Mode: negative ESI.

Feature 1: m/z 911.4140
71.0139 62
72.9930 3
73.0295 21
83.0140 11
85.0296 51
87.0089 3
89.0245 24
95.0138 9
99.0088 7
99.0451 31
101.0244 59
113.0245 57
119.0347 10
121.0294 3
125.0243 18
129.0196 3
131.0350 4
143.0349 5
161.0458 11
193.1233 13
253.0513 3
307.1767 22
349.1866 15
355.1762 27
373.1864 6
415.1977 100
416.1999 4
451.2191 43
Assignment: Tentative composition C41H67O22-. CE 27.5.
Fragment ions: 71.0139: C3H3O2-; 73.0295: C3H5O2-; 83.0140: C4H3O2-; 85.0296: C4H5O2-; 89.0245: C3H5O3-; 95.0138: C5H3O2-; 99.0088: C4H3O3-; 99.0451: C5H7O2-; 101.0244: C4H5O3-; 113.0245: C5H5O3-; 119.0347: C4H7O4-; 125.0243: C6H5O3-; 131.0350: C5H7O4-; 143.0349: C6H7O4-; 161.0458: C6H9O5-; 193.1233: C12H17O2-; 307.1767: C14H27O7-; 349.1866: C16H29O8-; 355.1762: C18H27O7-; 373.1864: C18H29O8-; 415.1977: C20H31O9-; 451.2191: C20H35O11-

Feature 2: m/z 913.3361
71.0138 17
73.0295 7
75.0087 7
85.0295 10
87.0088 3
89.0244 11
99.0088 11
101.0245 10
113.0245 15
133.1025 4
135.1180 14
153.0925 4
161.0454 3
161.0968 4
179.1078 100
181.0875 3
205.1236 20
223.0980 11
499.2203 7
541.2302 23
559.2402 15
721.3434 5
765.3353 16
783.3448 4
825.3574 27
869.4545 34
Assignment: Fragments with one fitting formula: 135.1180 C10H15-, 113.0245 C5H5O3-, 101.0245 C4H5O3-, 99.0088 C4H3O3-, 89.0244 C3H5O3-, 85.0295 C4H5O2-, 75.0087 C2H3O3-, 73.0295 C3H5O2-, 71.0138 C3H3O2-. Formula: undetermined. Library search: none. CE 27.5.

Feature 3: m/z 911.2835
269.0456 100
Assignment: Likely formula C41H52O23 ([M-H]-, ion C41H51O23-). CE 27.5.
Fragment ions: 269.0456: C15H9O5-

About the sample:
Species named by the depositors: Glycine max
Mass spectrometer: Q Exactive
Dataset: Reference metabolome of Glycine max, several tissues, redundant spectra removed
